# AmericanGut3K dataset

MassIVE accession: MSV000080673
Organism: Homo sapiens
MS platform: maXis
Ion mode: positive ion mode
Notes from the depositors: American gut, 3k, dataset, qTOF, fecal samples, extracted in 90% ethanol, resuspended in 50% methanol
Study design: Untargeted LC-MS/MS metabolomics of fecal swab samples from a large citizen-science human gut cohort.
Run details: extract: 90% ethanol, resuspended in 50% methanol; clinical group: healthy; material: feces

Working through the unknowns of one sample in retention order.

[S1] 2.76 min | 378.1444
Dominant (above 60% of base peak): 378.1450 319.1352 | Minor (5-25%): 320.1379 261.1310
Tentative composition C14H26NaO10+. The selected precursor is its M+1 isotope peak. (p = 0.77)

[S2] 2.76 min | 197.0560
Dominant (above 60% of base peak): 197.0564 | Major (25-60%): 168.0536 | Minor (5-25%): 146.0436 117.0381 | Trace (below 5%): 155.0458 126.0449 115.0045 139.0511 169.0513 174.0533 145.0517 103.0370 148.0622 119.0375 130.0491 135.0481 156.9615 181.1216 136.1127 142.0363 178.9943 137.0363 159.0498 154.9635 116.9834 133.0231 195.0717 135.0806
Precursor loses C2H2O to 155.0458. Fragments with one fitting formula: 168.0536 C10H6N3+.

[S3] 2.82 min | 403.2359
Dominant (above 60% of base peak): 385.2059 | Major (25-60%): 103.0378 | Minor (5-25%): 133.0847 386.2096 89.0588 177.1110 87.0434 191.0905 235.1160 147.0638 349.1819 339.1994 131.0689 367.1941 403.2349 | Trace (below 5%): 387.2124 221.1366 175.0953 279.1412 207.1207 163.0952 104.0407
Likely magnesium adduct ion: MgC14H36N4O6Na+. (p = 0.73)

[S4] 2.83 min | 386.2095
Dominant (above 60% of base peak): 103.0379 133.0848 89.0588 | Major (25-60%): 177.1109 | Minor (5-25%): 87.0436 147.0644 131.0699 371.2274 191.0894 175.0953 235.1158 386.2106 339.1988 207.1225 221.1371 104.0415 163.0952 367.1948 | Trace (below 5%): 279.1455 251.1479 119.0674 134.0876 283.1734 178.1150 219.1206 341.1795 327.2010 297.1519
Likely magnesium adduct ion: MgC13H34N2O9+. (p = 0.74)

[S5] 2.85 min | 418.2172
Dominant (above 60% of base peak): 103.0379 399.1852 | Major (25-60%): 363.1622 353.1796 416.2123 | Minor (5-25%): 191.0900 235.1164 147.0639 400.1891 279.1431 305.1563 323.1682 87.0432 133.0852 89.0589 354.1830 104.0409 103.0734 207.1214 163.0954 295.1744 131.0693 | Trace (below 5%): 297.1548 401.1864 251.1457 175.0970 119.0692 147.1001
Fragments with one fitting formula: 133.0852 C6H13O3+, 131.0693 C6H11O3+, 103.0379 C4H7O3+, 89.0589 C4H9O2+, 87.0432 C4H7O2+.

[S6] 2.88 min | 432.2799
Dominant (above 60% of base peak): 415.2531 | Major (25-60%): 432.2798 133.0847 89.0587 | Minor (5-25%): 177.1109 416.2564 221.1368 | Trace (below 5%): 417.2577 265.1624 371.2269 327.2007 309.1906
Ion formula C18H42NO10+; adduct and structure open.

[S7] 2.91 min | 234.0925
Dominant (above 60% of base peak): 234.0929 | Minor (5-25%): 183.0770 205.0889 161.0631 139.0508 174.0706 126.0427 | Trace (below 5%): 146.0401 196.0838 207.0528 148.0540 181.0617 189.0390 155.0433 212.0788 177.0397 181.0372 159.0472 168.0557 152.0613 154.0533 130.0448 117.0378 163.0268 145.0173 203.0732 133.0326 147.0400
Precursor loses C2H4O2 to 174.0706.

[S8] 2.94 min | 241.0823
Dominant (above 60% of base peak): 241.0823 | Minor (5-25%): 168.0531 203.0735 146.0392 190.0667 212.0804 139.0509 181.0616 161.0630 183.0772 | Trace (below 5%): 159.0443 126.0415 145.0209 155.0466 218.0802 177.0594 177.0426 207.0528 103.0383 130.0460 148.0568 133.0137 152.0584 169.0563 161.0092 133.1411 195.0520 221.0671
Tentative composition C13H14NaO3+. This ion alone may not settle the call.

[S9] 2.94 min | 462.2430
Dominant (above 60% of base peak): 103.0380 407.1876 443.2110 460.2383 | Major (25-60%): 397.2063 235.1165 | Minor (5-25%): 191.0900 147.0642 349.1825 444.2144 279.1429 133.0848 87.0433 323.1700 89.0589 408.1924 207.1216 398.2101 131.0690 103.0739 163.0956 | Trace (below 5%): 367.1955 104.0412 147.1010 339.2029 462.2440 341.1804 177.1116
Fragments with one fitting formula: 103.0380 C4H7O3+, 89.0589 C4H9O2+, 87.0433 C4H7O2+.

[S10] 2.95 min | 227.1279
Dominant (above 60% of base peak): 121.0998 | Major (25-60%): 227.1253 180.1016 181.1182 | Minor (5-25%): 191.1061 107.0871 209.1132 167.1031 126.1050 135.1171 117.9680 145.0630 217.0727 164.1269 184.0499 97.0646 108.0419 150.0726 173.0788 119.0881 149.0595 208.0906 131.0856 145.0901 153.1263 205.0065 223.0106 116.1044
C12H19O4+; most likely C12H18O4 as [M+H]+. No structure assigned. (p = 0.81).
Structure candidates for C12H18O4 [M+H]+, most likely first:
- 3,7-dimethyldeca-2,7-dienedioic acid, CC(=CCC(=O)O)CCCC(C)=CC(=O)O (0.07)
- petchioic B, CCC1=CC(CC(=O)O)(C(=O)OC)CCC1 (0.04)
- 3,7-Dimethyl-2E,6E-decadien-1,10-dioic acid, CC(=CC(=O)O)CCC=C(C)CCC(=O)O (0.03)
- other (0.86)
Assigned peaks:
- 97.0646 C6H9O+ loss of C6H10O3
- 121.0998 C9H13+ loss of C3H6O4
- 145.0630 C10H9O+ loss of C2H10O3
- 149.0595 C9H9O2+ loss of C3H10O2
- 153.1263 C10H17O+ loss of C2H2O3
- 173.0788 C8H13O4+ loss of C4H6
- 191.1061 C12H15O2+ loss of 2 H2O
- 227.1253 C12H19O4+ (precursor)

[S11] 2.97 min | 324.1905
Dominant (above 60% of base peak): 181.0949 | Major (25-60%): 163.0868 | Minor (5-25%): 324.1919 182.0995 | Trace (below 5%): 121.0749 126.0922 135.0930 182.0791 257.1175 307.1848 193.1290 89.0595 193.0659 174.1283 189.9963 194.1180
Candidate ion formulas, none certain: C16H26N3O4+ 0.56. Top candidate: [M+H]+ of C16H25N3O4. Under C16H26N3O4+: peaks explained: 181.0949 C9H13N2O2+, 121.0749 C7H9N2+.

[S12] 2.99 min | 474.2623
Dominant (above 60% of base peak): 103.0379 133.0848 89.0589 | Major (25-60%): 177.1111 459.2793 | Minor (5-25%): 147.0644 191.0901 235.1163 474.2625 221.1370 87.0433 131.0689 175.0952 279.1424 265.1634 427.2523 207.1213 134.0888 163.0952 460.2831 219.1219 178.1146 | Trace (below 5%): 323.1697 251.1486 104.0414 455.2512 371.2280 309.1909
Fragments with one fitting formula: 103.0379 C4H7O3+, 89.0589 C4H9O2+, 87.0433 C4H7O2+. Possible markers: 89.0589 (polyethylene glycol unit). Candidate ion formulas, none certain: C22H40N3O6S+ 0.42.

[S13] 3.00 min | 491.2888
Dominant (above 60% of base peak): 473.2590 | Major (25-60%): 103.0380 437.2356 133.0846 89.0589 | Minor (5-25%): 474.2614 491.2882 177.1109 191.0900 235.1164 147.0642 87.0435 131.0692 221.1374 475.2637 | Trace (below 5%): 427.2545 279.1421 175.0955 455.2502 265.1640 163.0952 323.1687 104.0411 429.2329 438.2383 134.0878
Fragments with one fitting formula: 103.0380 C4H7O3+, 89.0589 C4H9O2+, 87.0435 C4H7O2+. Possible markers: 89.0589 (polyethylene glycol unit).

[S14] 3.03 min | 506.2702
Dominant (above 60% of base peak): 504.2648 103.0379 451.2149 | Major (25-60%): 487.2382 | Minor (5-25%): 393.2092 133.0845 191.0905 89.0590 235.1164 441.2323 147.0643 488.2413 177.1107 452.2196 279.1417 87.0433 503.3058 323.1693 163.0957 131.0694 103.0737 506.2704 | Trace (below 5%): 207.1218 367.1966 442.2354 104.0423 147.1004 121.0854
Fragments with one fitting formula: 131.0694 C6H11O3+, 103.0379 C4H7O3+, 89.0590 C4H9O2+, 87.0433 C4H7O2+. Possible markers: 89.0590 (polyethylene glycol unit).

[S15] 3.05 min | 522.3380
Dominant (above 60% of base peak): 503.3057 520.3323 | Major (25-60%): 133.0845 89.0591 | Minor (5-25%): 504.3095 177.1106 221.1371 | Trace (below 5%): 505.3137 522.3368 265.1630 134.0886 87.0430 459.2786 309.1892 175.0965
Tentative composition C22H50NO12+. The selected precursor is its M+2 isotope peak. (p = 0.65)

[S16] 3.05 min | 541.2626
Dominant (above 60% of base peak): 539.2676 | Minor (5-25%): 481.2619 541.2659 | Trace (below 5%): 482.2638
Tentative composition C22H46KO12+. A better scan would help confirm this. Much of the strong signal is not assigned to this ion.

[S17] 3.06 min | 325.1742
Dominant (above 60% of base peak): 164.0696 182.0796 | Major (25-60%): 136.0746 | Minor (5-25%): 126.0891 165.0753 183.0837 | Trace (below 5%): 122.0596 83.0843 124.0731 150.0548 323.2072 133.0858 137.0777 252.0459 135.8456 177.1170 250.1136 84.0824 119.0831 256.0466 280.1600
Tentative composition C16H25N2O5+. This spectrum alone may not be enough to confirm it. (p = 0.64).
Assigned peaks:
- 83.0843 C6H11+
- 122.0596 C7H8NO+
- 136.0746 C8H10NO+ loss of C8H15NO4
- 164.0696 C9H10NO2+ loss of C7H15NO3
- 182.0796 C9H12NO3+ loss of C7H13NO2

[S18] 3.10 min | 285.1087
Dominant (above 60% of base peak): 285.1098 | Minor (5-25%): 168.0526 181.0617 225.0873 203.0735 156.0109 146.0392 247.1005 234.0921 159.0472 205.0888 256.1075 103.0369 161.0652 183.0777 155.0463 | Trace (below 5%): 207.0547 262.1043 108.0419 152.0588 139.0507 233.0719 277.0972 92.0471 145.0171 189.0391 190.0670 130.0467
Precursor loses C2H4O2 to 225.0873, C6H10O4 to 139.0507.

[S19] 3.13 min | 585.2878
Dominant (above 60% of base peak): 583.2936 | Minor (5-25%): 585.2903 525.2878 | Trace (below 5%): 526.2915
Tentative composition C24H50KO13+. This ion alone may not settle the call. Much of the strong signal is not assigned to this ion.
